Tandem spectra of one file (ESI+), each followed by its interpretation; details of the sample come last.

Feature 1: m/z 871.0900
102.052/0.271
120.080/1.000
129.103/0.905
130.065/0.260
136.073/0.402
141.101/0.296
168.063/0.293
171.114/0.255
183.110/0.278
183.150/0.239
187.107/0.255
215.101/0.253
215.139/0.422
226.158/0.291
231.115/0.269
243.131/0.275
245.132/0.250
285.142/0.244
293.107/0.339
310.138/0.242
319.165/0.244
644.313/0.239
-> Small ions: 130.065 C9H8N+. Possible markers: 130.065 (indole methylene). RT 6.5 min.

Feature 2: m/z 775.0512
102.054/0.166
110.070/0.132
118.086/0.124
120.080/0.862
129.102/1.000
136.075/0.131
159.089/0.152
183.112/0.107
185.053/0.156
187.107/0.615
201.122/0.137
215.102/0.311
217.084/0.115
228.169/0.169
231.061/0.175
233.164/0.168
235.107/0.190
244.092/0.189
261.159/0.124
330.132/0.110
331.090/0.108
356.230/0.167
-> Small ions: 118.086 C5H12NO2+, 102.054 C4H8NO2+. RT 6.5 min.

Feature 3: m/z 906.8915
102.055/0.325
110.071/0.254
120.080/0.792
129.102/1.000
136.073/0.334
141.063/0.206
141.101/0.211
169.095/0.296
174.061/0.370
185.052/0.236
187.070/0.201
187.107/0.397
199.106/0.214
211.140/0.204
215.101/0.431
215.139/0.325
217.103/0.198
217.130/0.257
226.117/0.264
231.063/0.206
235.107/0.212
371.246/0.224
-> Small ions: 102.055 C4H8NO2+. RT 6.6 min.

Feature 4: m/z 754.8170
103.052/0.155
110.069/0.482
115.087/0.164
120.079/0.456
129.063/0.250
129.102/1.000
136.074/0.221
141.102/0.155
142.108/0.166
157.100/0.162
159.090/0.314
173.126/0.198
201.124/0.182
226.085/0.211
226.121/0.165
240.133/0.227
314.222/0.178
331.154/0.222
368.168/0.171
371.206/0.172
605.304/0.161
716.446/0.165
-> Small ions: 115.087 C5H11N2O+. RT 6.6 min.

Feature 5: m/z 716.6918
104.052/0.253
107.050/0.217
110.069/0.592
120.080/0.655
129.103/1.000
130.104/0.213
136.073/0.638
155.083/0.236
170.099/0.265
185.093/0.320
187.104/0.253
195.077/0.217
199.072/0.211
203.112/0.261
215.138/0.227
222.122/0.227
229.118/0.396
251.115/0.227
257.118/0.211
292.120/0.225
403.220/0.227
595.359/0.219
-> Unassigned. RT 6.6 min.

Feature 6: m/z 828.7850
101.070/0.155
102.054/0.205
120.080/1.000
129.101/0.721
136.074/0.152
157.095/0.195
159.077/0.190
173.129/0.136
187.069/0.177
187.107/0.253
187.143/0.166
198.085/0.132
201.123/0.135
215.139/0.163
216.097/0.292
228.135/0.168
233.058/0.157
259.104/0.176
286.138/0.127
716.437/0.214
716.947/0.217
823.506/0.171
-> Small ions: 102.054 C4H8NO2+, 101.070 C4H9N2O+. RT 6.6 min.

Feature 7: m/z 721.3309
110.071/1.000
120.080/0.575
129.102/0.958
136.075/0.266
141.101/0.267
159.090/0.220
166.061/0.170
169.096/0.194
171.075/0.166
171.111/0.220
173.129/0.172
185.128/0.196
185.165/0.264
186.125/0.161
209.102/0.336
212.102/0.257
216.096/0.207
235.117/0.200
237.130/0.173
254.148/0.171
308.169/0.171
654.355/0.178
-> No confident match or formula. RT 6.8 min.

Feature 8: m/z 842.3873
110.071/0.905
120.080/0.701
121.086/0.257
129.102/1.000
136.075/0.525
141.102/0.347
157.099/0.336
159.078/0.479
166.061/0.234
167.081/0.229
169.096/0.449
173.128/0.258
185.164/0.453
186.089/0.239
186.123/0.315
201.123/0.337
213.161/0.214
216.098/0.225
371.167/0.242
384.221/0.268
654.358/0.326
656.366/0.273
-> Not annotated. RT 6.8 min.

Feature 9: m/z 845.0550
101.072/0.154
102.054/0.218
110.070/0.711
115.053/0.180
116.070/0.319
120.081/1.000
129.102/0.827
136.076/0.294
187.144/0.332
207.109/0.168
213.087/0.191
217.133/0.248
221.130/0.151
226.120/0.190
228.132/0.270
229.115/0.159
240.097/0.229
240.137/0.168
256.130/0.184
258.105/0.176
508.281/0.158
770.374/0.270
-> Small ions: 136.076 C8H10NO+, 116.070 C5H10NO2+, 102.054 C4H8NO2+, 101.072 C4H9N2O+. Possible markers: 136.076 (tyrosine immonium). RT 6.9 min.

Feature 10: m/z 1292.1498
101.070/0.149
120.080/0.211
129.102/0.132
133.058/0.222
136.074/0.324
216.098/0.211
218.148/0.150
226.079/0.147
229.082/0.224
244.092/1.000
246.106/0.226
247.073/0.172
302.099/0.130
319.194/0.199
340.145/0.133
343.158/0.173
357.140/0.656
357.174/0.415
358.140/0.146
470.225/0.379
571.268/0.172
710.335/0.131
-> Small ions: 101.070 C4H9N2O+. RT 7.0 min.

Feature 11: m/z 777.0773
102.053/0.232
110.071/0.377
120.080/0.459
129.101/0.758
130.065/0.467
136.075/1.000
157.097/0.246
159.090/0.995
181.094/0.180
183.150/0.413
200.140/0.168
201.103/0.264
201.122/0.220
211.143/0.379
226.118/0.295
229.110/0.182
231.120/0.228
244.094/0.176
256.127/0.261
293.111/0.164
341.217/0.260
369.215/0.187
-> Small ions: 130.065 C9H8N+. Possible markers: 130.065 (indole methylene). RT 7.3 min.

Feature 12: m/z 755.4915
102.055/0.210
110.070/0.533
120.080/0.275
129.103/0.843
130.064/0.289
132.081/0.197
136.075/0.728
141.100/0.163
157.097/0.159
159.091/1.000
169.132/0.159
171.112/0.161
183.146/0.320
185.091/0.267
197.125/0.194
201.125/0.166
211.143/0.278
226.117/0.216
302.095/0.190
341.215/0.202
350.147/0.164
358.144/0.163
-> Small ions: 132.081 C9H10N+, 102.055 C4H8NO2+. RT 7.3 min.

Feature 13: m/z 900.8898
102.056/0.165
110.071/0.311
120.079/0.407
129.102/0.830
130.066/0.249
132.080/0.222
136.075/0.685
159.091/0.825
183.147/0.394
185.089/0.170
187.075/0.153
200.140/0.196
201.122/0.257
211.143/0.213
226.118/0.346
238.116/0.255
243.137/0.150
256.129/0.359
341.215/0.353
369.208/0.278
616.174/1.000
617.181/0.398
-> Small ions: 132.080 C9H10N+, 102.056 C4H8NO2+. RT 7.3 min.

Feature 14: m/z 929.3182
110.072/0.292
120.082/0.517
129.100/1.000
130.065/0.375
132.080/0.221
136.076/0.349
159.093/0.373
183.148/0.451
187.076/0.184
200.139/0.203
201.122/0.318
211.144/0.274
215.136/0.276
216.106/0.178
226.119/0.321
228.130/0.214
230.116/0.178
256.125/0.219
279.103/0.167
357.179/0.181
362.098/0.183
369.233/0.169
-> Small ions: 136.076 C8H10NO+, 132.080 C9H10N+, 130.065 C9H8N+. Possible markers: 136.076 (tyrosine immonium), 130.065 (indole methylene). RT 7.4 min.

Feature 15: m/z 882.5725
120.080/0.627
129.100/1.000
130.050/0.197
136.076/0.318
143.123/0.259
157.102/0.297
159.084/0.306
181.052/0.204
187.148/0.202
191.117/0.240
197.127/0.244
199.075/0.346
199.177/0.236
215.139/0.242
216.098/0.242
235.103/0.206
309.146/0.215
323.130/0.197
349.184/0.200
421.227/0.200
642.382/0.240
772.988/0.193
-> Small ions: 136.076 C8H10NO+, 130.050 C5H8NO3+. Possible markers: 136.076 (tyrosine immonium). RT 7.6 min.

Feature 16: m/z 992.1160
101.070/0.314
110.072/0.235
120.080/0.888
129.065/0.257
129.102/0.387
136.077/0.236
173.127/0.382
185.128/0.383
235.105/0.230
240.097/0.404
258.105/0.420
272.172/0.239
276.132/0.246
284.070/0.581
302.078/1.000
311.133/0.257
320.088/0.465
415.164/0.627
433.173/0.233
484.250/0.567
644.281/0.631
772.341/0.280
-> Small ions: 101.070 C4H9N2O+. RT 7.6 min.

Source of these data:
Organism: Homo sapiens
MS platform: maXis
This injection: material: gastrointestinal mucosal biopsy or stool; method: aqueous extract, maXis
Data set: Human dataset
Accession: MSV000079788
